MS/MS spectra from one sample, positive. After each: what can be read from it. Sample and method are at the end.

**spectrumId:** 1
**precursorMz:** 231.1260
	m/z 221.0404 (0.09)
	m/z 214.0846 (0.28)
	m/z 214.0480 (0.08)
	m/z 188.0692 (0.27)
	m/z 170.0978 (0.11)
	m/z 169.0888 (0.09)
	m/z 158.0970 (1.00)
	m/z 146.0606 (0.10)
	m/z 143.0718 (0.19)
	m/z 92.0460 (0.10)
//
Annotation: Low-mass fragments fit 158.0970 C11H12N+. Retention time: 2.4 min.

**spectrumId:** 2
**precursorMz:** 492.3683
	m/z 492.3703 (0.14) C29H50NO5+ (precursor)
	m/z 476.3588 (0.10)
	m/z 475.3608 (0.38)
	m/z 474.3558 (1.00) C29H48NO4+ (loss of H2O)
	m/z 128.0710 (0.10) C6H10NO2+
//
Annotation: Ion formula probably C29H50NO5+. This scan alone may not settle the call. (p = 0.79). Retention time: 3.7 min.

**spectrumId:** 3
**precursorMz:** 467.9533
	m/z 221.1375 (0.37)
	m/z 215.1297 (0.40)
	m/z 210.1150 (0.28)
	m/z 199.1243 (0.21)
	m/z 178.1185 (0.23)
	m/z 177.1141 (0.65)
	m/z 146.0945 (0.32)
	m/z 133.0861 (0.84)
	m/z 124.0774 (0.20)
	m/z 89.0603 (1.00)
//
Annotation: Low-mass fragments fit 133.0861 C6H13O3+, 89.0603 C4H9O2+. Retention time: 3.8 min.

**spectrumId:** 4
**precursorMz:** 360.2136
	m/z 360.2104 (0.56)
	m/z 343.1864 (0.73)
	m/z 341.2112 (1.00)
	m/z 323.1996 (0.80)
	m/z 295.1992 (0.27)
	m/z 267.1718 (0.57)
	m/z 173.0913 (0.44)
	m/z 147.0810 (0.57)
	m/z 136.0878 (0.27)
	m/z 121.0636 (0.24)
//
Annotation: Losses from the precursor: NH3 to 343.1864. Low-mass fragments fit 173.0913 C7H13N2O3+. Retention time: 4.2 min.

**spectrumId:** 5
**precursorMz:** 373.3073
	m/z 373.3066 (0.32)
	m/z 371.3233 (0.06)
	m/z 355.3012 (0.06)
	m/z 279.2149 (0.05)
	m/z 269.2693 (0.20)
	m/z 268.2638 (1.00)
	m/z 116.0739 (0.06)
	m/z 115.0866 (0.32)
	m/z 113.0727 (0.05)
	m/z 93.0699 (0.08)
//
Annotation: Low-mass fragments fit 115.0866 C5H11N2O+, 93.0699 C7H9+. Formula candidates: C20H41N2O4+ (score 0.26, explains 48%). Retention time: 5.3 min.

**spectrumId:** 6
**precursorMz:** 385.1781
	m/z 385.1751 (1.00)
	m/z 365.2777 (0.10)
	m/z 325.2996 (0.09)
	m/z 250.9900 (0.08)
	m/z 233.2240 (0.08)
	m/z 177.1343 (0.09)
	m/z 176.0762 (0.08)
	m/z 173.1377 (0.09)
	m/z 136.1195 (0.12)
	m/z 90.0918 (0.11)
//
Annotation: Ion formula probably C21H25N2O5+. This scan alone may not settle the call. Retention time: 6.0 min.

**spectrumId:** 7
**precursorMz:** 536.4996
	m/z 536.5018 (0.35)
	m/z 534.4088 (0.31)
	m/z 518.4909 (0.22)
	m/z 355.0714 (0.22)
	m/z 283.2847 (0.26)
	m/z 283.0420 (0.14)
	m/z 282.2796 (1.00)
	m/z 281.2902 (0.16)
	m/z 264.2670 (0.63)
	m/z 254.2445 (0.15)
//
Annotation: Unknown. Retention time: 8.8 min.

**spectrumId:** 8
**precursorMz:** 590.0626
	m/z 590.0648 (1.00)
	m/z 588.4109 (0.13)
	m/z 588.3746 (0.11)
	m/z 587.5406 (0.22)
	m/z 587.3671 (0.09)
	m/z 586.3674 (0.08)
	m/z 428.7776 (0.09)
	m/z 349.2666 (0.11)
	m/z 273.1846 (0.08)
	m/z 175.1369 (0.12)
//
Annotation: Likely inorganic or metal-containing ion. This scan alone may not settle the call. (p = 0.51). Retention time: 9.0 min.

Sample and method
Organism or sample type: Homo sapiens
Acquired on: maXis impact HD
Study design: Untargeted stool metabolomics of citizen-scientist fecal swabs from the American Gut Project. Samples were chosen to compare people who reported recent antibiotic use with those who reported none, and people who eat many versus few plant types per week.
Material: stool (fecal swab)
Extract: 90% ethanol-water
Method: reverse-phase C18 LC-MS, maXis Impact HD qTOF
Dataset: American Gut Phase 1 - Metabolomics
Accession: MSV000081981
